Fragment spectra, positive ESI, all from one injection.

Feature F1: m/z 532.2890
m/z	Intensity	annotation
146.0640	6	C6H12NOS+
158.0929	15	C6H12N3O2+
174.0575	12	C7H12NO2S+
175.1182	34	C6H15N4O2+
185.1270	6	C9H17N2O2+
229.1285	21	C9H17N4O3+
246.1537	10	C9H20N5O3+
287.1394	19
342.2105	9
532.2885	100	C22H42N7O6S+ precursor
Interpretation: Best ion formula, uncertain: C22H42N7O6S+. Confidence 0.66. RT = 183 s

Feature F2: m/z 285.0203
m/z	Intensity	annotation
92.0492	24	C6H6N+ (*c1ccc(N)cc1)
108.0444	100	C6H6NO+ (loss of C4H4ClN3OS)
109.0469	6
130.0166	13	C4H5ClN3+ (*Nc1ccc(Cl)nn1)
132.0138	3
156.0107	85	C6H6NO2S+ (*S(=O)(=O)c1ccc(N)cc1)
157.0145	9
158.0061	3
184.0726	2
285.0197	3	C10H10ClN4O2S+ precursor
Interpretation: Likely Sulfachloropyridazine, Nc1ccc(S(=O)(=O)Nc2ccc(Cl)nn2)cc1 (C10H9ClN4O2S, [M+H]+). Class: Benzene and substituted derivatives. Confidence 0.78. RT = 204 s.
Chance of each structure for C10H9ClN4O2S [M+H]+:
  Sulfachloropyridazine, Nc1ccc(S(=O)(=O)Nc2ccc(Cl)nn2)cc1: 0.78
  Sulfaclozine, Nc1ccc(S(=O)(=O)Nc2cncc(Cl)n2)cc1: 0.04
  other: 0.18

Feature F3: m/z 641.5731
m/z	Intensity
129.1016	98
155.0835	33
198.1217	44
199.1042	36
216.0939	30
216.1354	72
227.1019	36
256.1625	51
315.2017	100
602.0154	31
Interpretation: No confident match or formula. RT = 212 s

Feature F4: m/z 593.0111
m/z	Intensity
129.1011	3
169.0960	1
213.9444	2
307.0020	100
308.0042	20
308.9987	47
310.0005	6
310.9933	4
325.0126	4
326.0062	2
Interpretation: Best ion formula, uncertain: C20H18Cl2N8NaO4S2+. The selected precursor is its M+2 isotope peak. RT = 213 s

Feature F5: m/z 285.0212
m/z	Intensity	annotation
92.0498	18	C6H6N+ (*c1ccc(N)cc1)
108.0448	100	C6H6NO+ (loss of C4H4ClN3OS)
109.0476	7
130.0163	14	C4H5ClN3+ (*Nc1ccc(Cl)nn1)
132.0132	4
156.0115	90	C6H6NO2S+ (*S(=O)(=O)c1ccc(N)cc1)
157.0141	6
158.0082	2
184.0722	2
285.0172	2	C10H10ClN4O2S+ precursor
Interpretation: Likely Sulfachloropyridazine, Nc1ccc(S(=O)(=O)Nc2ccc(Cl)nn2)cc1 (C10H9ClN4O2S, [M+H]+). Class: Benzene and substituted derivatives. Confidence 0.78. RT = 214 s.
Chance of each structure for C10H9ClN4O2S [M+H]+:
  Sulfachloropyridazine, Nc1ccc(S(=O)(=O)Nc2ccc(Cl)nn2)cc1: 0.78
  Sulfaclozine, Nc1ccc(S(=O)(=O)Nc2cncc(Cl)n2)cc1: 0.04
  other: 0.18

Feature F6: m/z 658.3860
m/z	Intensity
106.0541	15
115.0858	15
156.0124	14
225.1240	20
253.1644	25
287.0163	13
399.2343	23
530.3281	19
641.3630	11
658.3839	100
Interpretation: Mass differences fit NH3 to 641.3630. Fragments with one fitting formula: 115.0858 C5H11N2O+. RT = 215 s

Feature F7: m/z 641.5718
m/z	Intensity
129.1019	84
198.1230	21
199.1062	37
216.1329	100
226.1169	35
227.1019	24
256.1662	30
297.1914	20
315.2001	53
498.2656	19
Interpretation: No confident match or formula. RT = 217 s

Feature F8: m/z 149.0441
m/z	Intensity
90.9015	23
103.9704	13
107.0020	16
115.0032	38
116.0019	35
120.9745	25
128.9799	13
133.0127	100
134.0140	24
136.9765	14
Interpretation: The ion is C5H9O5+. Much of the strong signal is not assigned to this ion. RT = 219 s

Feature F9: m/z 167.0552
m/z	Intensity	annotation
115.0029	14	C4H3O4+ (loss of CH8O2)
116.0048	4
133.0134	82	C4H5O5+ (loss of CH6O)
134.0143	9
135.0108	10
149.0447	12	C5H9O5+ (loss of H2O)
151.0237	100	C4H7O6+ (loss of CH4)
152.0241	19
153.0204	7
167.0571	4
Interpretation: Best ion formula, uncertain: C5H11O6+. A better scan would help confirm this. Confidence 0.79. RT = 220 s.
Chance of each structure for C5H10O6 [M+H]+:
  Xylonic acid, O=C(O)C(O)C(O)C(O)CO: 0.25
  Xylan,Birch, OC1OC(O)C(O)C(O)C1O: 0.03
  other: 0.72

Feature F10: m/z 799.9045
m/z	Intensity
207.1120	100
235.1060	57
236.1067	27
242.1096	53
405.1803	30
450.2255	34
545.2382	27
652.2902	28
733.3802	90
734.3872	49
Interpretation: Unassigned. RT = 221 s

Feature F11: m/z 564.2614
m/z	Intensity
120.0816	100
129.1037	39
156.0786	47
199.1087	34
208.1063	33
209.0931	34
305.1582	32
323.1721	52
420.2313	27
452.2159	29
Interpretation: Fragments with one fitting formula: 120.0816 C8H10N+. RT = 225 s

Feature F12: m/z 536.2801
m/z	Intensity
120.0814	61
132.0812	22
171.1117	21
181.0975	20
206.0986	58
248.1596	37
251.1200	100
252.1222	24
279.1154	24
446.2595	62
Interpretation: Fragments with one fitting formula: 132.0812 C9H10N+, 120.0814 C8H10N+. RT = 280 s

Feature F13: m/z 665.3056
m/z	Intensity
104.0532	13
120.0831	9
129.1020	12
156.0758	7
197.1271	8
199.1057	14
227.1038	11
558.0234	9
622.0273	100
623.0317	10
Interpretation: Best ion formula, uncertain: C35H43N4O9+. The selected precursor is its M+2 isotope peak. RT = 297 s

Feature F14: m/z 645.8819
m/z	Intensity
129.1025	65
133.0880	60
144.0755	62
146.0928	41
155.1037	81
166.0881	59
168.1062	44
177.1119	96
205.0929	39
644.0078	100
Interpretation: Fragments with one fitting formula: 144.0755 C5H10N3O2+. RT = 307 s

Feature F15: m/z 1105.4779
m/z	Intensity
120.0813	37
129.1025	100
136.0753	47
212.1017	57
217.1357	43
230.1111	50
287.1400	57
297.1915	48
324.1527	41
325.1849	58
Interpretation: Fragments with one fitting formula: 120.0813 C8H10N+. RT = 327 s

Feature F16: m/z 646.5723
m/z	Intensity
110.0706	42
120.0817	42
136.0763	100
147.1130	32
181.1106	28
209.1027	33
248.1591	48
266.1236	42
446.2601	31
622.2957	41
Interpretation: Fragments with one fitting formula: 136.0763 C8H10NO+, 120.0817 C8H10N+. RT = 331 s

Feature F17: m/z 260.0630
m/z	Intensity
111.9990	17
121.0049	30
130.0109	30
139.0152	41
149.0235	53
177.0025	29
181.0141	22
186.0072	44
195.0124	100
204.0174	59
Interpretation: Ranked ion formulas (unconfirmed): C8H16NNaO5P+ (score 0.08, explains 82%). RT = 406 s

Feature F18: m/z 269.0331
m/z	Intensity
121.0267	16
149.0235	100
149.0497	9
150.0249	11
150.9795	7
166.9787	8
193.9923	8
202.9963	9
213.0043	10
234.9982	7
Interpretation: Ranked ion formulas (unconfirmed): C9H9N4O4S+ (score 0.24, explains 61%). RT = 417 s

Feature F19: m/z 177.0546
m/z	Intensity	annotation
79.0859	5
89.8894	4
121.0285	44	C7H5O2+ (loss of C3H4O)
122.0316	9
123.0318	4
130.0115	6
149.0235	100	C8H5O3+ (loss of C2H4)
150.0270	28
168.8633	4
174.9643	4
Interpretation: [M+H-H2O]+ of C10H10O4; best candidate, uncertain: Monoethyl phthalate, CCOC(=O)c1ccccc1C(=O)O. Class: Benzene and substituted derivatives. A better scan would help confirm this. Confidence 0.56. RT = 434 s.
Chance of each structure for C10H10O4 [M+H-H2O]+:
  Monoethyl phthalate, CCOC(=O)c1ccccc1C(=O)O: 0.56
  other: 0.44

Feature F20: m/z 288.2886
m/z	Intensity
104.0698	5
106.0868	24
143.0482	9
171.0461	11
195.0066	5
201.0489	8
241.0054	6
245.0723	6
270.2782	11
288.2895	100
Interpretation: Best ion formula, uncertain: C17H38NO2+. RT = 435 s

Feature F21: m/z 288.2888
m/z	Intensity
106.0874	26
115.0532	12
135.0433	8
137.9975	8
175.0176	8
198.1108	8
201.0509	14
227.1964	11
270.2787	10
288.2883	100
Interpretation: Best ion formula, uncertain: C17H38NO2+. RT = 437 s

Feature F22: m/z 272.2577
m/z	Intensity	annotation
87.1200	8
100.0760	100	C5H10NO+ (loss of C11H24O)
101.0798	20
130.0166	8
149.0225	10
167.8857	8
170.1587	9
203.9984	11
254.2481	42	C16H32NO+ (loss of H2O)
272.2571	74	C16H34NO2+ precursor
Interpretation: Likely formula C16H33NO2 ([M+H]+, ion C16H34NO2+). Confidence 0.80. RT = 444 s

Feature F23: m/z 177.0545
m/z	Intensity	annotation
105.0678	11
118.9239	8
121.0283	45	C7H5O2+ (loss of C3H4O)
122.0343	9
126.9944	10
135.0710	8
148.9647	7
149.0240	100	C8H5O3+ (loss of C2H4)
150.0256	23
161.0442	9
Interpretation: [M+H-H2O]+ of C10H10O4; best candidate, uncertain: Monoethyl phthalate, CCOC(=O)c1ccccc1C(=O)O. Class: Benzene and substituted derivatives. A better scan would help confirm this. Confidence 0.56. RT = 466 s.
Chance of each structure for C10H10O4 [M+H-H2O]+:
  Monoethyl phthalate, CCOC(=O)c1ccccc1C(=O)O: 0.56
  other: 0.44

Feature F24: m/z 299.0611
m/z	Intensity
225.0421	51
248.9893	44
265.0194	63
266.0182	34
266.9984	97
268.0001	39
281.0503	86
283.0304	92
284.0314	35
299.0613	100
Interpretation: Mass differences fit H2O to 281.0503. RT = 503 s

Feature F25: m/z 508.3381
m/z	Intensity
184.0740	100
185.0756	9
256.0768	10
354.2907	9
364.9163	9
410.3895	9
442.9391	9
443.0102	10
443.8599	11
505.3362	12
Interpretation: Best ion formula, uncertain: C25H51NO7P+. Class: Glycerophospholipids. Confidence 0.56. RT = 507 s

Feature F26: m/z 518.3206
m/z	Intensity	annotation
104.1061	44	C5H14NO+
184.0730	80
185.0759	10
243.0524	9
245.0814	20
313.2726	27	C19H37O3+
342.7652	10
375.8572	9
459.2475	100	C21H41NaO7P+ (loss of C3H9N)
460.2499	11
Interpretation: Probably LPC 16:0, C24H50NO7P, as [M+Na]+. Confidence 0.88. RT = 522 s

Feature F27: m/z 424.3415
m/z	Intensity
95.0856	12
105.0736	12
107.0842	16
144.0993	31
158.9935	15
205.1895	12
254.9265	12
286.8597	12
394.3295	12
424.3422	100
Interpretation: Best ion formula, uncertain: C25H46NO4+. Much of the strong signal is not assigned to this ion. RT = 535 s

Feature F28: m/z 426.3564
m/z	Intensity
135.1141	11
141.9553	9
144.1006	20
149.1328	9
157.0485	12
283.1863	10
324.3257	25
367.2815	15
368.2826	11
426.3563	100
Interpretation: Best ion formula, uncertain: C25H48NO4+. RT = 562 s

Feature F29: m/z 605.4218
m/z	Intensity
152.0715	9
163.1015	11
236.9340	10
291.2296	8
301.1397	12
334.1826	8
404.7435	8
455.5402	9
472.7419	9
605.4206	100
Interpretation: Best ion formula, uncertain: C30H62NaO10+. A better scan would help confirm this. RT = 572 s

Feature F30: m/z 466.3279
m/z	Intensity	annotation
155.0122	9
294.3151	100	C20H40N+ (loss of C3H9O6P)
295.3217	26
297.3297	5
312.3221	35
313.3283	11
392.2846	9
448.3174	14	C23H47NO5P+ (loss of H2O)
463.2981	12
464.3036	10
Interpretation: A weak lead: LPE O-18:1, C23H48NO6P, [M+H]+. A better scan would help confirm this. Confidence 0.54. RT = 575 s

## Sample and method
Species: Homo sapiens
MS platform: maXis
Material: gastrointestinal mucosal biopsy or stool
Method: aqueous extract, maXis
Data set: Human dataset
